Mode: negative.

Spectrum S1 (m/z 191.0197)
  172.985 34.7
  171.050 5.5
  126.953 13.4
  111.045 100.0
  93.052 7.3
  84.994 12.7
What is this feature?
Best ion formula, uncertain: C6H7O7-. This scan alone may not settle the call. The spectrum may be mixed. tR 1113 s. Energy setting: 35.

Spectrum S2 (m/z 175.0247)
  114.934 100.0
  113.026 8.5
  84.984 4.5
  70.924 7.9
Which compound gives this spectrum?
Best ion formula, uncertain: C6H7O6-. Some main peaks are unassigned, so the spectrum may be mixed. tR 1115 s. Energy setting: 35.

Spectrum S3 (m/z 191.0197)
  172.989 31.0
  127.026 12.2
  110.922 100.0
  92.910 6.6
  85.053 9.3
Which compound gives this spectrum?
Best ion formula, uncertain: C6H7O7-. This scan alone may not settle the call. Some main peaks are unassigned, so the spectrum may be mixed. The spectrum may be mixed. tR 1118 s. Energy setting: 35.

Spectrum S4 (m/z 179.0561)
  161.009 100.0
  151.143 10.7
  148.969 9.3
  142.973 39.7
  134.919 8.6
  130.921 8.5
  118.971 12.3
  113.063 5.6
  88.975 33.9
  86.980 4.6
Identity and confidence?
Best ion formula, uncertain: C6H11O6-. Some main peaks are unassigned, so the spectrum may be mixed. tR 1125 s. Energy setting: 35.

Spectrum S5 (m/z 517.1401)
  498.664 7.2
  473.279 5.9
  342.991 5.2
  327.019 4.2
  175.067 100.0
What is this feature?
Ranked ion formulas (unconfirmed): C23H25N4O8S- 0.12. tR 1126 s. Energy setting: 35.

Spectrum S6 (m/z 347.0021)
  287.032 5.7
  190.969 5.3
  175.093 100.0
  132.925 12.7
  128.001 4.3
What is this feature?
Likely inorganic or metal-containing ion. This scan alone may not settle the call. Estimated probability 0.78. tR 1130 s. Energy setting: 35.

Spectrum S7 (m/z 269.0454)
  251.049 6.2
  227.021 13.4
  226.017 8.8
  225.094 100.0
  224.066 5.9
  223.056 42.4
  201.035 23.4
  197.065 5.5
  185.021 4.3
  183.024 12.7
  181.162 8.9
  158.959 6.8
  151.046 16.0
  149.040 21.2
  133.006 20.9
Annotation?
Best ion formula, uncertain: C15H9O5-. Some main peaks are unassigned, so the spectrum may be mixed. tR 1133 s. Energy setting: 35.

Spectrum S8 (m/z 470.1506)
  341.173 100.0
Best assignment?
Ranked ion formulas (unconfirmed): C25H23F3N3OS- 0.38. tR 1135 s. Energy setting: 35.

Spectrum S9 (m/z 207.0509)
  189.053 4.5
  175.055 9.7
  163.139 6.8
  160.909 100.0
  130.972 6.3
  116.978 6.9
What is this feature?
Best ion formula, uncertain: C7H11O7-. Another ion of the same compound would help confirm this. Some main peaks are unassigned, so the spectrum may be mixed. The spectrum may be mixed. tR 1136 s. Energy setting: 35.

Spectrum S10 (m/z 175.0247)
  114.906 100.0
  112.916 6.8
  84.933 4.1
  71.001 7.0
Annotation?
Best ion formula, uncertain: C6H7O6-. This scan alone may not settle the call. Some main peaks are unassigned, so the spectrum may be mixed. tR 1141 s. Energy setting: 35.

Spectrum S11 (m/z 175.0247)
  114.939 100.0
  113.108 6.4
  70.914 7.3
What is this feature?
Best ion formula, uncertain: C6H7O6-. Some main peaks are unassigned, so the spectrum may be mixed. tR 1143 s. Energy setting: 35.

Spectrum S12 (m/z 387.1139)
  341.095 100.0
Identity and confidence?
Best ion formula, uncertain: C13H23O13-. This scan alone may not settle the call. Some main peaks are unassigned, so the spectrum may be mixed. tR 1146 s. Energy setting: 35.

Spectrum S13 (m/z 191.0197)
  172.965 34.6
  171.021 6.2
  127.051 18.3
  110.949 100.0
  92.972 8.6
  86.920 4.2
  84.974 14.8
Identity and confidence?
Likely inorganic or metal-containing ion. Estimated probability 0.65. The spectrum may be mixed. tR 1147 s. Energy setting: 35.

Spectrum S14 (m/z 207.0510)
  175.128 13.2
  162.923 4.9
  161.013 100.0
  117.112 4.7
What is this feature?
Best ion formula, uncertain: C7H11O7-. Another ion of the same compound would help confirm this. Some main peaks are unassigned, so the spectrum may be mixed. tR 1149 s. Energy setting: 35.

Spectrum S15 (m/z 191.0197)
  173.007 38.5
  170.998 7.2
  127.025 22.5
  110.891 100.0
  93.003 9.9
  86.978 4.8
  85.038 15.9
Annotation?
Best ion formula, uncertain: C6H7O7-. This scan alone may not settle the call. Some main peaks are unassigned, so the spectrum may be mixed. The spectrum may be mixed. tR 1150 s. Energy setting: 35.

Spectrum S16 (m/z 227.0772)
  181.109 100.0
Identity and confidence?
Best ion formula, uncertain: C7H15O8-. Another ion of the same compound would help confirm this. Some main peaks are unassigned, so the spectrum may be mixed. tR 1153 s. Energy setting: 35.

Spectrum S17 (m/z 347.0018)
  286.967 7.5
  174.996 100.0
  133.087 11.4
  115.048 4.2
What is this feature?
Likely inorganic or metal-containing ion. This scan alone may not settle the call. Estimated probability 0.78. tR 1156 s. Energy setting: 35.

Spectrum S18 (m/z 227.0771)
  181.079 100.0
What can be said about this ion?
Best ion formula, uncertain: C7H15O8-. Another ion of the same compound would help confirm this. Some main peaks are unassigned, so the spectrum may be mixed. tR 1156 s. Energy setting: 35.

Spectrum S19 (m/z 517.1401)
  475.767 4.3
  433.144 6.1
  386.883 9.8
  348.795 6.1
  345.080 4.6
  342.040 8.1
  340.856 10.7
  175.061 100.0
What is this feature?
Ranked ion formulas (unconfirmed): C31H21N2O6- 0.41. tR 1158 s. Energy setting: 35.

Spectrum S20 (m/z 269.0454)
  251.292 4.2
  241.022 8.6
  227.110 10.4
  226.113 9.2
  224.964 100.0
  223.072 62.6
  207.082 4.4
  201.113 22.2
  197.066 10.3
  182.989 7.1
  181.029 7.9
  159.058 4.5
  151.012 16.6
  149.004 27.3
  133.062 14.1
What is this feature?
Best ion formula, uncertain: C15H9O5-. This scan alone may not settle the call. Some main peaks are unassigned, so the spectrum may be mixed. tR 1159 s. Energy setting: 35.

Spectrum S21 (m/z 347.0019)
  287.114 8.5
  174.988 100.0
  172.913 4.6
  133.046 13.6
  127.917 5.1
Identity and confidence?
Likely inorganic or metal-containing ion. This scan alone may not settle the call. Estimated probability 0.78. tR 1159 s. Energy setting: 35.

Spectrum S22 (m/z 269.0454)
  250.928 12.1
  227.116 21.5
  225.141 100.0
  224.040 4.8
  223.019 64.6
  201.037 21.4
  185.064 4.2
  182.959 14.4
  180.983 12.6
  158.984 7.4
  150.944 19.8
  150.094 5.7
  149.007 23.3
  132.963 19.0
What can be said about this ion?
Best ion formula, uncertain: C15H9O5-. This scan alone may not settle the call. Some main peaks are unassigned, so the spectrum may be mixed. tR 1162 s. Energy setting: 35.

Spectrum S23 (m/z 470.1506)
  341.110 100.0 [C12H21O11-]
What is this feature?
Best ion formula, uncertain: C17H28NO14-. Estimated probability 0.68. tR 1165 s. Energy setting: 35.

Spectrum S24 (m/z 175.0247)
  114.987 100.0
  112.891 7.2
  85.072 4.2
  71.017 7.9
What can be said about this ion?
Best ion formula, uncertain: C6H7O6-. This scan alone may not settle the call. Some main peaks are unassigned, so the spectrum may be mixed. tR 1167 s. Energy setting: 35.

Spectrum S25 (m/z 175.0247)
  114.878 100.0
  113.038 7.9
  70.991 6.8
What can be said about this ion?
The ion is C6H7O6-. Some main peaks are unassigned, so the spectrum may be mixed. tR 1170 s. Energy setting: 35.

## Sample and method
Listed for the study as a whole: Petroselinum crispum, blank sample
Instrument: LTQ-FT (Thermo Fisher Scientific)
Sample metadata: treatment: greenhouse grown; tissue: shoot; organism: Petroselinum crispum
Dataset: LC-MS analysis of parsley
Repository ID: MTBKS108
